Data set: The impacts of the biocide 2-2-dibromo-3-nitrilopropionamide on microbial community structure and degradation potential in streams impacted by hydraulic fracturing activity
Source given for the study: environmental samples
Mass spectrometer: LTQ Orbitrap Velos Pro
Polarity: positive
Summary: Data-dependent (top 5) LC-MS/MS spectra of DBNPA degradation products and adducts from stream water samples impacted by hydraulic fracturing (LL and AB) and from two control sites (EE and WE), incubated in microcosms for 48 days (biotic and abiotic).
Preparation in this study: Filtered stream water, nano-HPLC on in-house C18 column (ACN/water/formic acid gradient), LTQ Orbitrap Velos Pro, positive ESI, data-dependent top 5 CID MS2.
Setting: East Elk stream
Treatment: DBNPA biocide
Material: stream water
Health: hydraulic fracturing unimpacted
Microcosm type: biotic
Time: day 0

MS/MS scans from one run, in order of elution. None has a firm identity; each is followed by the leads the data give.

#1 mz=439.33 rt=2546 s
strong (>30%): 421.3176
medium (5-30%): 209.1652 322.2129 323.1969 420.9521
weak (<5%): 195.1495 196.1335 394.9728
Unassigned.

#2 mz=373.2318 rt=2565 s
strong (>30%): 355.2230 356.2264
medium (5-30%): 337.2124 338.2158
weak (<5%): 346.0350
No annotation.

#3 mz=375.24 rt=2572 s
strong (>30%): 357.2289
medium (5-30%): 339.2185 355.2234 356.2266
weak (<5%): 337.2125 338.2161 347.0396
Unassigned.

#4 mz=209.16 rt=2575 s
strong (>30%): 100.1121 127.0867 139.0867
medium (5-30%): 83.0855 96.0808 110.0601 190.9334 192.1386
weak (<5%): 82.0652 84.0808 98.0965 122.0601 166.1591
Unknown.

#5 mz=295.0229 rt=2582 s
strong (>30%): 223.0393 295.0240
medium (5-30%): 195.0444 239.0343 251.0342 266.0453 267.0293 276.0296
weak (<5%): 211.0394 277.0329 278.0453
Not annotated.

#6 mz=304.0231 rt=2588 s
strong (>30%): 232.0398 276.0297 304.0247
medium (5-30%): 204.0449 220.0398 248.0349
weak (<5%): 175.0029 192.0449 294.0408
Likely metal adduct ion. Estimated probability 0.57.

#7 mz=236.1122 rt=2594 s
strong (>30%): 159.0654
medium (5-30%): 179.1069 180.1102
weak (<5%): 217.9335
Unknown.

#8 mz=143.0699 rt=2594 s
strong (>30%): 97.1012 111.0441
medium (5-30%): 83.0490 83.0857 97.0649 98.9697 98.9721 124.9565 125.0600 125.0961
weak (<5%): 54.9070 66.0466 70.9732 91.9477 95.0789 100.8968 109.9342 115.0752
No confident match or formula.

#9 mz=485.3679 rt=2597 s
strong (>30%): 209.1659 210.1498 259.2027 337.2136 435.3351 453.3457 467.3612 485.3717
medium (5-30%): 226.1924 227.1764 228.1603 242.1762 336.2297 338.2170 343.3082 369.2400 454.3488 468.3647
No confident match or formula.

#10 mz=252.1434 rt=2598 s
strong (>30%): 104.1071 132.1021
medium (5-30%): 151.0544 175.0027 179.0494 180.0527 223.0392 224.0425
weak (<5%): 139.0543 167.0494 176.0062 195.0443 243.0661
No annotation.

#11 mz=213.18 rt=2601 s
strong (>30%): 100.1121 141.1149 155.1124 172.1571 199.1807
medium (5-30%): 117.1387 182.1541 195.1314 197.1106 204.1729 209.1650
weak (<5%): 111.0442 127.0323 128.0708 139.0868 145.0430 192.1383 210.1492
Not annotated.

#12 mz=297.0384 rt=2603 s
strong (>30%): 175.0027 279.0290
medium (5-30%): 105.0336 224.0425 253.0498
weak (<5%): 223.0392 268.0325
No confident match or formula.

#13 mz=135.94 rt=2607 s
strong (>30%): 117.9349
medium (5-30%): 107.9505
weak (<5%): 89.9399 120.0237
Likely inorganic or metal-containing ion. Estimated probability 0.80.

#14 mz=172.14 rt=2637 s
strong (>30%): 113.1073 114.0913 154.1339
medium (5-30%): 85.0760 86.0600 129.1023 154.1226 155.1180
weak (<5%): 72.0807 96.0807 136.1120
No annotation.

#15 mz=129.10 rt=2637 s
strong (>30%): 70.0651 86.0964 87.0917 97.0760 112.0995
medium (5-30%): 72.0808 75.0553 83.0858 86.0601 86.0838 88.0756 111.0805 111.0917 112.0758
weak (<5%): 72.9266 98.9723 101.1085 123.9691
No confident match or formula.
